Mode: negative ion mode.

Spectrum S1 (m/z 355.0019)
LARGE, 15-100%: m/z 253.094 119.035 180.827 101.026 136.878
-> Tentative composition C9H17BrNaO8-. This ion alone may not settle the call. Observed at 0.6 min.

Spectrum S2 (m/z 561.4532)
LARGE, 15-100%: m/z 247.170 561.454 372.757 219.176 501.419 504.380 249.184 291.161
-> Tentative composition C35H61O5-. A better scan would help confirm this. Confidence 0.70. Observed at 11.2 min.
Peak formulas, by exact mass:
  219.176 C15H23O-
  247.170 C16H23O2-
  291.161 C17H23O4-
  504.380 C31H52O5-•
  561.454 C35H61O5- (precursor)

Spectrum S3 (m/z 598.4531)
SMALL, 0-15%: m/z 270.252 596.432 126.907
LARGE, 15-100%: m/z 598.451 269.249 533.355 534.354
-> Tentative formulas, best first: C30H64NO10- 0.09. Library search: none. Observed at 9.5 min.

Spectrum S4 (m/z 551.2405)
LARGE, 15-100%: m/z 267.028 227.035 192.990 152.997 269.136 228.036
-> Probably LPG 20:5, C26H43O9P, as [M+Na-2H]-. This ion alone may not settle the call. Confidence 0.84. Observed at 6.8 min.
Peak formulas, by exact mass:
  227.035 C13H7O4-
  269.136 C12H22NaO5-

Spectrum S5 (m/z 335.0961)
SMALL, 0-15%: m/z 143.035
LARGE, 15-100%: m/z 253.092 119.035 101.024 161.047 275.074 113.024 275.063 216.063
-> Composition C11H20NaO10-; not identified further. This ion alone may not settle the call. The spectrum may be mixed. Observed at 0.6 min.

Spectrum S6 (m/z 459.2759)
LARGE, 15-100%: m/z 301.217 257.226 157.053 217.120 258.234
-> Tentative composition C27H39O6-. Confidence 0.83. Observed at 7.3 min.
Peak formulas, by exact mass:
  258.234 C19H30-•
  301.217 C20H29O2-

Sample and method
Organism or sample type: Asparagopsis taxiformis
Acquired on: Bruker timsTOF
Run details: material: gametophyte thalli; time: Winter; sampling year: 2023; fractiontype: I'
Data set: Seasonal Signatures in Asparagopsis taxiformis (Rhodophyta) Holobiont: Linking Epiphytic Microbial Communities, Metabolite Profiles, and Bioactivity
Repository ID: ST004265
